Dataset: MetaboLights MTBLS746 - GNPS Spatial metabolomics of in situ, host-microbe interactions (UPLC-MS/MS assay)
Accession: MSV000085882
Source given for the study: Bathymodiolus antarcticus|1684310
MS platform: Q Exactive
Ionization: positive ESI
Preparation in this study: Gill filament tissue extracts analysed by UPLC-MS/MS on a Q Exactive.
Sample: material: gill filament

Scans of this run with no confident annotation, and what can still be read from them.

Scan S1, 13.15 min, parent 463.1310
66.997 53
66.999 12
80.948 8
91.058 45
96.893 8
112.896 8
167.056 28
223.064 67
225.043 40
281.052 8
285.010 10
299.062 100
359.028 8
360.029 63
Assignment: Tentative composition C23H22F3N2O3S+. (p = 0.55).
Assigned peaks: 299.062: C16H13NO3S+• | 281.052: C16H7F2N2O+ | 91.058: C4H11S+

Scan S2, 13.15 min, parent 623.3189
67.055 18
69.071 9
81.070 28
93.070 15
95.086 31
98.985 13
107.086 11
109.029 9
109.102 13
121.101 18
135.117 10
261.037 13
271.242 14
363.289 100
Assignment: Composition C29H52O12P+; not identified further. Class: Glycerophospholipids. (p = 0.99).
Assigned peaks: 271.242: C20H31+ | 261.037: C6H14O9P+ | 135.117: C10H15+ | 121.101: C9H13+ | 109.102: C8H13+ | 109.029: C6H5O2+ | 107.086: C8H11+ | 98.985: H4O4P+ | 95.086: C7H11+ | 93.070: C7H9+ | 81.070: C6H9+ | 69.071: C5H9+ | 67.055: C5H7+

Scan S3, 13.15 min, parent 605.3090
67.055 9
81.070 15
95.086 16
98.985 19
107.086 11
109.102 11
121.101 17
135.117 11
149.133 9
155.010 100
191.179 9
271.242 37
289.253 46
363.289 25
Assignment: Tentative composition C29H50O11P+. (p = 0.71).
Assigned peaks: 289.253: C20H33O+ | 271.242: C20H31+ | 191.179: C14H23+ | 155.010: C3H8O5P+ | 149.133: C11H17+ | 135.117: C10H15+ | 121.101: C9H13+ | 109.102: C8H13+ | 107.086: C8H11+ | 98.985: H4O4P+ | 95.086: C7H11+ | 81.070: C6H9+ | 67.055: C5H7+

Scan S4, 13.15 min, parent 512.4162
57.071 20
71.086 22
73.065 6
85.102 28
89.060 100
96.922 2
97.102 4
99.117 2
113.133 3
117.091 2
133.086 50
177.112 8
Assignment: Tentatively Dodecylheptaglycol, CCCCCCCCCCCCOCCOCCOCCOCCOCCOCCOCCO or a related isomer (C26H54O8, [M+NH4]+). Class: Organooxygen compounds. (p = 0.52).
Assigned peaks: 177.112: C8H17O4+ | 133.086: C6H13O3+ | 97.102: C7H13+ | 89.060: C4H9O2+ | 85.102: C6H13+ | 73.065: C4H9O+ | 71.086: C5H11+ | 57.071: C4H9+
Possible structures for C26H54O8 [M+NH4]+ (probability): Dodecylheptaglycol, CCCCCCCCCCCCOCCOCCOCCOCCOCCOCCOCCO, p=0.33 | other, p=0.67

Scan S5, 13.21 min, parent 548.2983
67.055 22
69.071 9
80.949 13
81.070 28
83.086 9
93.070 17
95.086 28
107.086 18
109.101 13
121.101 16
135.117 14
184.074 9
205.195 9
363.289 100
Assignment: Composition C26H47NO9P+; not identified further. Class: Glycerophospholipids. (p = 0.93).
Assigned peaks: 205.195: C15H25+ | 184.074: C5H15NO4P+ | 135.117: C10H15+ | 121.101: C9H13+ | 109.101: C8H13+ | 107.086: C8H11+ | 95.086: C7H11+ | 93.070: C7H9+ | 83.086: C6H11+ | 81.070: C6H9+ | 69.071: C5H9+ | 67.055: C5H7+

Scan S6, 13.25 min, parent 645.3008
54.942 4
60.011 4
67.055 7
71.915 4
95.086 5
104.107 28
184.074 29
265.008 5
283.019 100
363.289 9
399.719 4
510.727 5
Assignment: A weak lead: LPI 20:3, C29H51O12P, [M+Na]+. (p = 0.64).
Assigned peaks: 363.289: C21H40NaO3+ | 283.019: C6H13NaO9P+ | 265.008: C6H11NaO8P+ | 184.074: C9H12O4+• | 95.086: C7H11+ | 67.055: C5H7+

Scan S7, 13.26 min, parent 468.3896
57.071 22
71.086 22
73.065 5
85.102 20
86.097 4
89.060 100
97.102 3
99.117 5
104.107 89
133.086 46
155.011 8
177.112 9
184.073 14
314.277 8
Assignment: Composition C24H54NO7+; not identified further. Class: Organooxygen compounds. This scan alone may not settle the call. (p = 0.95).
Assigned peaks: 99.117: C7H15+ | 85.102: C6H13+ | 73.065: C4H9O+ | 71.086: C5H11+ | 57.071: C4H9+

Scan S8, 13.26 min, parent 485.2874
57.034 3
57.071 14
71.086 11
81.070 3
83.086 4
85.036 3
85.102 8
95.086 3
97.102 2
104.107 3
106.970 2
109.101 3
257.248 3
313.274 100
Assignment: A weak lead: LPG 16:0, C22H45O9P, [M+H]+. (p = 0.65).
Assigned peaks: 313.274: C19H37O3+ | 85.102: C6H13+ | 83.086: C6H11+ | 71.086: C5H11+ | 57.071: C4H9+

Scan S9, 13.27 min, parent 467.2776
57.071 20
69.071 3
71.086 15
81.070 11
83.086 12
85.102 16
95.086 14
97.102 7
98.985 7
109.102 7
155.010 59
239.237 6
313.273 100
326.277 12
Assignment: Tentative composition C22H44O8P+. Class: Glycerophospholipids. (p = 0.68).
Assigned peaks: 313.273: C19H37O3+ | 239.237: C16H31O+ | 155.010: C3H8O5P+ | 109.102: C8H13+ | 98.985: H4O4P+ | 97.102: C7H13+ | 95.086: C7H11+ | 85.102: C6H13+ | 83.086: C6H11+ | 81.070: C6H9+ | 71.086: C5H11+ | 57.071: C4H9+

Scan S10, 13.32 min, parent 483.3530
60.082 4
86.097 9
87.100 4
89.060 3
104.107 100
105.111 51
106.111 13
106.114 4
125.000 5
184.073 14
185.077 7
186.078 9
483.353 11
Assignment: Tentative composition C24H51O9+. This spectrum alone may not be enough to confirm it. Much of the strong signal is not assigned to this ion.

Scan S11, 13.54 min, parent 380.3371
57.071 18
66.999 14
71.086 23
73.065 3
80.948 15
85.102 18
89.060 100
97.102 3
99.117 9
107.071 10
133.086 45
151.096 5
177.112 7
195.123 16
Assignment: Tentatively 3,6,9,12-Tetraoxatetracosan-1-ol, CCCCCCCCCCCCOCCOCCOCCOCCO or a related isomer (C20H42O5, [M+NH4]+). Class: Organooxygen compounds. (p = 0.70).
Assigned peaks: 195.123: C8H19O5+ | 151.096: C6H15O4+ | 107.071: C4H11O3+ | 99.117: C7H15+ | 85.102: C6H13+ | 71.086: C5H11+ | 57.071: C4H9+
Possible structures for C20H42O5 [M+NH4]+ (probability): 3,6,9,12-Tetraoxatetracosan-1-ol, CCCCCCCCCCCCOCCOCCOCCOCCO, p=0.70 | 2-[2-[2-[2-(5-methylundecoxy)ethoxy]ethoxy]ethoxy]ethanol, CCCCCCC(C)CCCCOCCOCCOCCOCCO, p=0.05 | other, p=0.25

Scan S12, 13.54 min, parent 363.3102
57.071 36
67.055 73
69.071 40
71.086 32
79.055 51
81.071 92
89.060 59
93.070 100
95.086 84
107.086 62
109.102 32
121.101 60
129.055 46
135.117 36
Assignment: Likely formula C20H42O5 ([M+H]+, ion C20H43O5+). (p = 0.87).
Assigned peaks: 135.117: C10H15+ | 129.055: C6H9O3+ | 121.101: C9H13+ | 109.102: C8H13+ | 107.086: C8H11+ | 95.086: C7H11+ | 93.070: C7H9+ | 81.071: C6H9+ | 79.055: C6H7+ | 71.086: C5H11+ | 69.071: C5H9+ | 67.055: C5H7+ | 57.071: C4H9+

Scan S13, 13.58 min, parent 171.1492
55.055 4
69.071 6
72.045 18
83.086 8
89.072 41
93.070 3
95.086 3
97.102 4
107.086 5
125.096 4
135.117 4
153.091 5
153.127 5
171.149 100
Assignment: Tentatively 3-Cyclohexyl-1,1-dimethylurea, CN(C)C(=O)NC1CCCCC1 or a related isomer (C9H18N2O, [M+H]+). (p = 0.55).
Assigned peaks: 171.149: precursor | 125.096: C8H13O+ | 107.086: C8H11+ | 97.102: C7H13+ | 95.086: C7H11+ | 93.070: C7H9+ | 89.072: C3H9N2O+ | 83.086: C6H11+ | 72.045: C3H6NO+ | 69.071: C5H9+ | 55.055: C4H7+
Possible structures for C9H18N2O [M+H]+ (probability): 3-Cyclohexyl-1,1-dimethylurea, CN(C)C(=O)NC1CCCCC1, p=0.29 | other, p=0.71

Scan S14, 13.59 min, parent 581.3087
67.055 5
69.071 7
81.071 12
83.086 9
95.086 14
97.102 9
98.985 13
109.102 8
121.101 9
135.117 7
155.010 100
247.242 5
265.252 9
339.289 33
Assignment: A weak lead: LPI 18:1, C27H51O12P, [M+H-H2O]+. (p = 0.54).
Assigned peaks: 339.289: C21H39O3+ | 155.010: C3H8O5P+ | 135.117: C10H15+ | 121.101: C9H13+ | 109.102: C8H13+ | 98.985: H4O4P+ | 97.102: C7H13+ | 95.086: C7H11+ | 83.086: C6H11+ | 81.071: C6H9+ | 69.071: C5H9+ | 67.055: C5H7+

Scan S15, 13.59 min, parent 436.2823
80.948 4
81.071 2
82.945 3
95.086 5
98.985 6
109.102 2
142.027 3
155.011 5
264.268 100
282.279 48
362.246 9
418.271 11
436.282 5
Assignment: A weak lead: LPE O-16:2, C21H42NO6P, [M+H]+. (p = 0.69).
Assigned peaks: 436.282: precursor | 418.271: C21H41NO5P+ | 362.246: C18H37NO4P+ | 282.279: C18H36NO+ | 264.268: C18H34N+ | 155.011: C3H8O5P+ | 98.985: H4O4P+ | 95.086: C7H11+

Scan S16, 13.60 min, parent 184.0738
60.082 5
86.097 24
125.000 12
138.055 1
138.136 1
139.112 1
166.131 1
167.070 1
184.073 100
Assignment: Composition C5H15NO4P+; not identified further. (p = 1.00).
Assigned peaks: 184.073: precursor | 125.000: C2H6O4P+ | 86.097: C5H12N+ | 60.082: C3H10N+
Possible structures for C5H14NO4P [M]+ (probability): Phosphocholine, C[N+](C)(C)CCOP(=O)([O-])O, p=0.47 | other, p=0.53

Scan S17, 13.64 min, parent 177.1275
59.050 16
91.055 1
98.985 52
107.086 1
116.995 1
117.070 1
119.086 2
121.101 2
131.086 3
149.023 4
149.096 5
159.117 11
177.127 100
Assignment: Composition C12H17O+; not identified further.

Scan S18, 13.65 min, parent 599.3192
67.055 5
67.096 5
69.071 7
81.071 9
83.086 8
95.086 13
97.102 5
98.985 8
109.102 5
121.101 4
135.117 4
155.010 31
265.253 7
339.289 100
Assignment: Composition C27H52O12P+; not identified further.

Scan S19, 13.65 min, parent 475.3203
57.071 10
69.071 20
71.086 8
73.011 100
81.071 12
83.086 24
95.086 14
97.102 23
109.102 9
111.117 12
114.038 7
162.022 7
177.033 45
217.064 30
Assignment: Low-mass fragments fit 111.117 C8H15+, 109.102 C8H13+, 97.102 C7H13+, 95.086 C7H11+, 83.086 C6H11+, 81.071 C6H9+, 71.086 C5H11+, 69.071 C5H9+. Formula candidates: C24H47N2O5S+ (87% of fragment height). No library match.

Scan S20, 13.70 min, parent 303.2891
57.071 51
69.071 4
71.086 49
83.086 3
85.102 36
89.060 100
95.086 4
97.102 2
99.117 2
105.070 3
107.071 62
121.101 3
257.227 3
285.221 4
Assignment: Tentatively 2-(2-tetradecoxyethoxy)ethanol, CCCCCCCCCCCCCCOCCOCCO or a related isomer (C18H38O3, [M+H]+). Class: Organooxygen compounds. (p = 0.57).
Assigned peaks: 107.071: C4H11O3+ | 85.102: C6H13+ | 71.086: C5H11+ | 69.071: C5H9+ | 57.071: C4H9+
Possible structures for C18H38O3 [M+H]+ (probability): 2-(2-tetradecoxyethoxy)ethanol, CCCCCCCCCCCCCCOCCOCCO, p=0.57 | other, p=0.43

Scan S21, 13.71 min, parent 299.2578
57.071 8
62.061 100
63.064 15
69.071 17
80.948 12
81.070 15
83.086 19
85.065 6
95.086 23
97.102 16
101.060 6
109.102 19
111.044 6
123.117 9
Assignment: Composition C18H35O3+; not identified further.

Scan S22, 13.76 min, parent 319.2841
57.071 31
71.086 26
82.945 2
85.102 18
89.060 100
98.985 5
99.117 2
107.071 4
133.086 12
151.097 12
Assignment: Likely formula C18H38O4 ([M+H]+, ion C18H39O4+). Class: Organooxygen compounds. (p = 0.99).
Assigned peaks: 151.097: C6H15O4+ | 107.071: C4H11O3+ | 85.102: C6H13+ | 71.086: C5H11+ | 57.071: C4H9+
Possible structures for C18H38O4 [M+H]+ (probability): Triethylene Glycol Monododecyl Ether, CCCCCCCCCCCCOCCOCCOCCO, p=0.30 | other, p=0.70

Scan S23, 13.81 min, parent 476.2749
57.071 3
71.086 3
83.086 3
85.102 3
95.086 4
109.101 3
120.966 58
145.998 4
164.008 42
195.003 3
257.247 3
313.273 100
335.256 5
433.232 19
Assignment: Composition C21H44NNaO7P+; not identified further.

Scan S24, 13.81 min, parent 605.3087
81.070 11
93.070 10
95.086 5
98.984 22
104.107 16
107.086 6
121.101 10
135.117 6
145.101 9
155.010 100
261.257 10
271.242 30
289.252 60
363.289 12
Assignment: Tentative composition C29H50O11P+. (p = 0.71).
Assigned peaks: 363.289: C23H39O3+ | 261.257: C19H33+ | 155.010: C3H8O5P+ | 145.101: C11H13+ | 135.117: C10H15+ | 121.101: C9H13+ | 107.086: C8H11+ | 98.984: H4O4P+ | 95.086: C7H11+ | 93.070: C7H9+ | 81.070: C6H9+

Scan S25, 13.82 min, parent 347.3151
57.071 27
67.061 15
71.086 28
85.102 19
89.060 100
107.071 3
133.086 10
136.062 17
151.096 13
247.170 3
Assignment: Tentatively 2-[2-(2-tetradecoxyethoxy)ethoxy]ethanol, CCCCCCCCCCCCCCOCCOCCOCCO or a related isomer (C20H42O4, [M+H]+). Class: Organooxygen compounds. (p = 0.70).
Assigned peaks: 151.096: C6H15O4+ | 85.102: C6H13+ | 71.086: C5H11+ | 57.071: C4H9+
Possible structures for C20H42O4 [M+H]+ (probability): 2-[2-(2-tetradecoxyethoxy)ethoxy]ethanol, CCCCCCCCCCCCCCOCCOCCOCCO, p=0.70 | other, p=0.30

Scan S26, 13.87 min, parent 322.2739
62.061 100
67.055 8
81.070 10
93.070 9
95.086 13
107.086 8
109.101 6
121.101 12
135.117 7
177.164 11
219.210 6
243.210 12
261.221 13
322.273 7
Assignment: A weak lead: NAE 18:3, C20H35NO2, [M+H]+. (p = 0.96).
Assigned peaks: 322.273: precursor | 261.221: C18H29O+ | 219.210: C16H27+ | 177.164: C13H21+ | 135.117: C10H15+ | 121.101: C9H13+ | 109.101: C8H13+ | 107.086: C8H11+ | 95.086: C7H11+ | 93.070: C7H9+ | 81.070: C6H9+ | 67.055: C5H7+ | 62.061: C2H8NO+

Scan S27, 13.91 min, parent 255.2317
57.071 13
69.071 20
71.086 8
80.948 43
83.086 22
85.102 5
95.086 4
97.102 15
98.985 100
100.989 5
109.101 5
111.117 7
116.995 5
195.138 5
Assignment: Composition C16H31O2+; not identified further.

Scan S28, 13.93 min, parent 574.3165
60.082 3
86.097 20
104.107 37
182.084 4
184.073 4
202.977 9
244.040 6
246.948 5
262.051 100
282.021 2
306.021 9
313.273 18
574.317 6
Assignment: Low-mass fragments fit 104.107 C5H14NO+, 86.097 C5H12N+. Possible markers: 104.107 (choline). Formula candidates: C27H48N3O8S+ (87% of fragment height). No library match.

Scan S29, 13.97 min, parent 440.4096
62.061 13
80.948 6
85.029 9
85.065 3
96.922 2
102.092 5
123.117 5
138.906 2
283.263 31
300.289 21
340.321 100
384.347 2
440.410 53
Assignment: Likely formula C27H53NO3 ([M+H]+, ion C27H54NO3+).
